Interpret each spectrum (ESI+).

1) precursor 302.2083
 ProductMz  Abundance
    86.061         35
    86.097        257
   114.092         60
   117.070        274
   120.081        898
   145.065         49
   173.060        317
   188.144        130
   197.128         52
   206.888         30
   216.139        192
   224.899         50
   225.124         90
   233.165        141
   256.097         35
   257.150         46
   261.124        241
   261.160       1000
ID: Tentative composition C14H28N3O4+. The call may need more than this one scan. RT = 4.6 min

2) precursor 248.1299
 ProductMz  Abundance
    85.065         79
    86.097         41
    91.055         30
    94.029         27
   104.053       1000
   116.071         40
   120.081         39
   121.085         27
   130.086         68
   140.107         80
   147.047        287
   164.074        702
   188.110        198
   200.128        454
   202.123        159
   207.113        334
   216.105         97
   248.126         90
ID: Low-mass fragments fit 140.107 C8H14NO+, 130.086 C6H12NO2+, 85.065 C5H9O+. RT = 4.8 min

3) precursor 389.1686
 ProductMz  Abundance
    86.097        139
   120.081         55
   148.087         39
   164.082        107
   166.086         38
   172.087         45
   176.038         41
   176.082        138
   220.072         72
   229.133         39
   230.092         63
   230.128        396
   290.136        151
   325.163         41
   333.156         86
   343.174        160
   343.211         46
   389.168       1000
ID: Low-mass fragments fit 172.087 C10H10N3+, 148.087 C8H10N3+, 120.081 C8H10N+, 86.097 C5H12N+. Often a marker: 86.097 (leucine or isoleucine immonium); isomers are possible. RT = 4.8 min

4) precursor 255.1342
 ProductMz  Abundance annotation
    84.045         32
    84.081         50  C5H10N+
    86.061         47  C4H8NO+
    94.066         24
    95.050         33
   101.060         34
   110.060         63  C6H8NO+
   112.040        117 C5H6NO2+
   130.050        376 C5H8NO3+
   138.055         66 C7H8NO2+
   152.107         95 C9H14NO+
   153.066        121 C7H9N2O2+
   167.118         54 C9H15N2O+
   180.102         90 C10H14NO2+
   181.061         75 C8H9N2O3+
   195.113       1000 C10H15N2O2+
   214.163         28
   223.108        669 C11H15N2O3+
ID: Tentative composition C12H19N2O4+. RT = 5.0 min

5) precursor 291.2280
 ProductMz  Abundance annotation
    86.097       1000  C5H12N+
    98.060         38
   120.081         30
   126.055         22
   146.118        854 C7H16NO2+
   186.149        944 C10H20NO2+
   203.118         39
   214.144        255 C11H20NO3+
   231.111         38
   245.130         26
   246.170        699 C12H24NO4+
   250.140         34
   263.139         43
ID: Tentative composition C14H31N2O4+. Likely class: Carboxylic acids and derivatives. RT = 5.1 min

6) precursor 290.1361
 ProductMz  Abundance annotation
    86.097         75  C5H12N+
    91.055         65    C7H7+
   113.964         79
   129.070         46   C10H9+
   131.974         28
   144.066         23 C6H10NO3+
   147.080         55 C10H11O+
   212.107        422 C14H14NO+
   214.121        111 C12H17NNaO+
   226.122         34
   230.118         52 C14H16NO2+
   242.248         48
   244.133         56
   245.165         25
   249.108         24
   258.112         69
   272.129         31
   290.136       1000 C14H21NNaO4+ (precursor)
ID: Tentative composition C14H21NNaO4+. RT = 5.2 min

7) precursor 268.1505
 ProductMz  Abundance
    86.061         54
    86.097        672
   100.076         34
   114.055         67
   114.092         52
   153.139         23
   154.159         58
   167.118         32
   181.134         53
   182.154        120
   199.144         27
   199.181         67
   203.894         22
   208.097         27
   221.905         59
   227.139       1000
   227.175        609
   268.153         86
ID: Low-mass fragments fit 154.159 C10H20N+, 114.092 C6H12NO+, 114.055 C5H8NO2+, 86.061 C4H8NO+. RT = 5.2 min

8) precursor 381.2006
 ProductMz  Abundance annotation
   110.061         23
   122.060        213  C7H8NO+
   136.076         46 C8H10NO+
   178.123       1000 C11H16NO+
   206.118         84 C12H16NO2+
   238.144        280 C13H20NO3+
   261.160         45 C15H21N2O2+
   265.118         44
   321.181        392 C17H25N2O4+
   334.885         32
   349.178         23
   381.200        135 C17H30N2NaO6+ (precursor)
ID: Tentative composition C17H30N2NaO6+. Another ion of the same compound would help confirm this. RT = 5.3 min

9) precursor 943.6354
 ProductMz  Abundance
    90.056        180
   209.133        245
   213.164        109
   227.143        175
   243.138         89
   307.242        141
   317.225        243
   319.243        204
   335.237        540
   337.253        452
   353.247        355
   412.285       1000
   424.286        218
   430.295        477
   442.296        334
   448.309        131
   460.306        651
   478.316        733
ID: Low-mass fragments fit 90.056 C3H8NO2+. RT = 5.4 min

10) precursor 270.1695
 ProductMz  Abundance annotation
    84.045        193  C4H6NO+
    86.097        273  C5H12N+
   109.102        272   C8H13+
   113.964        248
   140.143        302  C9H18N+
   141.959        337
   144.066        617 C6H10NO3+
   159.969        297
   172.133        362 C9H18NO2+
   182.154        212 C11H20NO+
   186.149        149 C10H20NO2+
   192.139        208 C12H18NO+
   200.165        536 C11H22NO2+
   210.149        879 C12H20NO2+
   223.902        211
   224.165        293 C13H22NO2+
   242.175       1000 C13H24NO3+
   270.169        515 C14H24NO4+ (precursor)
ID: Tentative composition C14H24NO4+. RT = 5.4 min

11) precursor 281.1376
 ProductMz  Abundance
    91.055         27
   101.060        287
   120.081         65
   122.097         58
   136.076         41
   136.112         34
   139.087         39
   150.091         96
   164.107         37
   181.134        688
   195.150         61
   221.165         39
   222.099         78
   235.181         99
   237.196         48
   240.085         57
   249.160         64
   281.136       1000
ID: Low-mass fragments fit 164.107 C10H14NO+, 150.091 C9H12NO+, 139.087 C7H11N2O+, 136.076 C8H10NO+, 122.097 C8H12N+, 120.081 C8H10N+, 101.060 C5H9O2+. RT = 5.5 min

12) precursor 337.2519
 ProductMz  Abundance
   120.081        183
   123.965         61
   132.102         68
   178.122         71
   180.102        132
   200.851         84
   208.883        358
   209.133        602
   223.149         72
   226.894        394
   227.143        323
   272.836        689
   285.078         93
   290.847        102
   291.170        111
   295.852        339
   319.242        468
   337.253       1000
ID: Losses from the precursor: H2O to 319.242. Low-mass fragments fit 132.102 C6H14NO2+, 120.081 C8H10N+. Often a marker: 120.081 (phenylalanine immonium); isomers are possible. RT = 5.7 min

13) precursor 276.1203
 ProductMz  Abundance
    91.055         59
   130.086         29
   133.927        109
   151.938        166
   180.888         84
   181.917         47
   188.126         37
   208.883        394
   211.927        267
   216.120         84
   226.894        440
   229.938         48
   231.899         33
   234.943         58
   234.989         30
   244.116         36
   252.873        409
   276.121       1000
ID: Low-mass fragments fit 130.086 C6H12NO2+, 91.055 C7H7+. RT = 5.7 min

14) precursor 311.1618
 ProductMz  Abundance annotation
    80.050         31
    86.097         20
   138.055       1000 C7H8NO2+
   138.091         26
   140.071        160 C7H10NO2+
   144.102         30
   152.107         51 C9H14NO+
   166.050        481 C8H8NO3+
   251.139         34
ID: Likely formula C15H22N2O5 ([M+H]+, ion C15H23N2O5+). Likely class: Carboxylic acids and derivatives. RT = 5.8 min

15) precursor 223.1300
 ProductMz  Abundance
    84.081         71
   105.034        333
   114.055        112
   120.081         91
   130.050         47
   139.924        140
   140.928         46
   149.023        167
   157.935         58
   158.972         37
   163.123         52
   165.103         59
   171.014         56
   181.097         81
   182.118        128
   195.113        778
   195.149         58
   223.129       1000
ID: Low-mass fragments fit 165.103 C9H13N2O+, 163.123 C10H15N2+, 84.081 C5H10N+. RT = 6.0 min

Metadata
Sample origin: Alteromonas
Instrument: Q Exactive
Preparation in this study: Culture extracts, PPL solid-phase extraction, with or without acidification to pH 2; Q Exactive DDA-MS/MS, native ESI with or without post-column iron addition.
Genotype: wild type
Extract: PPL SPE, acidified to pH 2
Medium: iron-supplemented medium
Method: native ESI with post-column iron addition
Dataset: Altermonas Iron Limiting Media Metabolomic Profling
